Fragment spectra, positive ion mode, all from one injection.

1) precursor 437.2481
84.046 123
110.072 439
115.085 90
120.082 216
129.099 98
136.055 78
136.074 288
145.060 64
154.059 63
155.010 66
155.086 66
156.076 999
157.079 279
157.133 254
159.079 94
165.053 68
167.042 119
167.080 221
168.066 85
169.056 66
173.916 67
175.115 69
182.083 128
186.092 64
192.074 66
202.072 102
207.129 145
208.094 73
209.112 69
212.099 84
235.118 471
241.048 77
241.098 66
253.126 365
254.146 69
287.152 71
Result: Tentative composition C20H33N6O5+. This scan alone may not settle the call. RT = 1.9 min.
Peak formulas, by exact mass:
  254.146 = C7H20N5O5+
  253.126 = C6H17N6O5+
  235.118 = C11H15N4O2+
  208.094 = C6H14N3O5+
  202.072 = C9H8N5O+
  186.092 = C12H12NO+
  182.083 = C12H10N2+•
  168.066 = C8H10NO3+
  167.080 = C6H9N5O+•
  157.133 = C8H17N2O+
  155.086 = C12H11+
  145.060 = C5H9N2O3+
  110.072 = C5H8N3+

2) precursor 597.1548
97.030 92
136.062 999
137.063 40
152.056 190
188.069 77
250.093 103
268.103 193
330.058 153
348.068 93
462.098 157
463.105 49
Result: [M+H]+ of C20H25N10O10P; a weak lead is Nc1ncnc2c1ncn2C1OC(COP(=O)(O)OC2C(CO)OC(n3cnc4c(N)ncnc43)C2O)C(O)C1O or something close to it. Class: Purine nucleotides. RT = 2.3 min.
Peak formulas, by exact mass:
  136.062 = C5H6N5+
Possible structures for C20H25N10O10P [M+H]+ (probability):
  0.32 Nc1ncnc2c1ncn2C1OC(COP(=O)(O)OC2C(CO)OC(n3cnc4c(N)ncnc43)C2O)C(O)C1O
  0.10 Nc1ncnc2c1ncn2C1OC(COP(=O)(O)OC2C(O)C(CO)OC2n2cnc3c(N)ncnc32)C(O)C1O
  0.04 Nc1ncnc2c1ncn2C1OC(COP(=O)(O)OCC2OC(n3cnc4c(N)ncnc43)C(O)C2O)C(O)C1O
  0.04 COC1OC(n2cnc3c(N)ncnc32)C(O)C1OP(=O)(O)OCC1OC(n2cnc3c(N)ncnc32)C(O)C1O
  0.50 something else

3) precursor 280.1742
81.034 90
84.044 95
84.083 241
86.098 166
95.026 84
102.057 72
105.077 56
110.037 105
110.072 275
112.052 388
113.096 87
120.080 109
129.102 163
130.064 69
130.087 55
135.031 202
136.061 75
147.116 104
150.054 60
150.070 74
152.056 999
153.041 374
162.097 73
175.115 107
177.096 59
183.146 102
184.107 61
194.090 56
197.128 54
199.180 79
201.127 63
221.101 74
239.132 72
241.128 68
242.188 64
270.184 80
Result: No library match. Formula: undetermined. By mass alone: 130.087 C6H12NO2+, 120.080 C8H10N+, 113.096 C7H13O+, 84.044 C4H6NO+, 81.034 C5H5O+. RT = 2.4 min

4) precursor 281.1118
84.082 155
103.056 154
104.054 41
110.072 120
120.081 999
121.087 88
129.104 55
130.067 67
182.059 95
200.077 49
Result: Ion C13H17N2O5+, likely [M+H]+ of C13H16N2O5; structure open. This scan alone may not settle the call. RT = 2.2 min.
Peak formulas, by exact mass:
  120.081 = C8H10N+
  84.082 = C5H10N+
Possible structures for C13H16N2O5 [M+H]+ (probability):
  0.36 H-phe-asp-oh, NC(Cc1ccccc1)C(=O)NC(CC(=O)O)C(=O)O
  0.07 Asp-Phe, NC(CC(=O)O)C(=O)NC(Cc1ccccc1)C(=O)O
  0.57 something else

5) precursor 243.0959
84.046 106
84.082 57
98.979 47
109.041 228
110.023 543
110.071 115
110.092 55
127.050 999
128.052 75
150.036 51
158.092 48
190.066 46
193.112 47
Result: Ion C10H15N2O5+, likely [M+H]+ of C10H14N2O5; structure open. This scan alone may not settle the call. RT = 1.1 min.
Peak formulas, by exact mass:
  127.050 = C5H7N2O2+
Possible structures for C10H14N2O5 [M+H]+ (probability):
  0.18 Thymidine, Cc1cn(C2CC(O)C(CO)O2)c(=O)[nH]c1=O
  0.06 Cc1cn(C2OC(CO)C2CO)c(=O)[nH]c1=O
  0.04 Cc1cn(CC2OCC(CO)O2)c(=O)[nH]c1=O
  0.04 Cc1cn(C2OCC(CO)C2O)c(=O)[nH]c1=O
  0.03 Cc1cn(C2COC(CO)OC2)c(=O)[nH]c1=O
  0.65 something else

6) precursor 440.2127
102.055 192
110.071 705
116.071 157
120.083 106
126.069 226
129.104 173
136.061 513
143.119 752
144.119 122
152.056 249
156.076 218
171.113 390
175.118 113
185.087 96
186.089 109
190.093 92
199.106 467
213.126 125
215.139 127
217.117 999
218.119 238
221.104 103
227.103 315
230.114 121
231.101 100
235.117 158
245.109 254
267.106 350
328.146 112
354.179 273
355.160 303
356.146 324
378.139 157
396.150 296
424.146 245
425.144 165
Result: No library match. Formula: undetermined. By mass alone: 156.076 C6H10N3O2+, 116.071 C5H10NO2+, 102.055 C4H8NO2+. RT = 2.4 min

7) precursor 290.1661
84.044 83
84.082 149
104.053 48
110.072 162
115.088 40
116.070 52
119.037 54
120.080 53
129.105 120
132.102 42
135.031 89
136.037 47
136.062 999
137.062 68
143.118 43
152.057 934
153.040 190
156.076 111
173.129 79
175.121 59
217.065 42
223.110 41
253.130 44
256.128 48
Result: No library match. Formula: undetermined. By mass alone: 156.076 C6H10N3O2+, 84.044 C4H6NO+. RT = 2.3 min

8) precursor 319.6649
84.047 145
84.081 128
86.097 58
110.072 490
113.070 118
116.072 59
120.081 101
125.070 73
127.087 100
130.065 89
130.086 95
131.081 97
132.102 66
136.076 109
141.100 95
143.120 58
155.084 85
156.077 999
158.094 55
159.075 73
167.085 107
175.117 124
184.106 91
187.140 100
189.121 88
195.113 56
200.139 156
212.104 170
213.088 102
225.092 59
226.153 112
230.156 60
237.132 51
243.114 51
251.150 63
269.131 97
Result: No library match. Formula: undetermined. By mass alone: 86.097 C5H12N+, 84.081 C5H10N+. RT = 2.5 min

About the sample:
Sample origin: Mus musculus
Instrument: maXis 4G
Run details: extract: methanol-water (7:3); material: jejunum; treatment: glycocholic acid gavage
Dataset: Bile acids gavage experiment
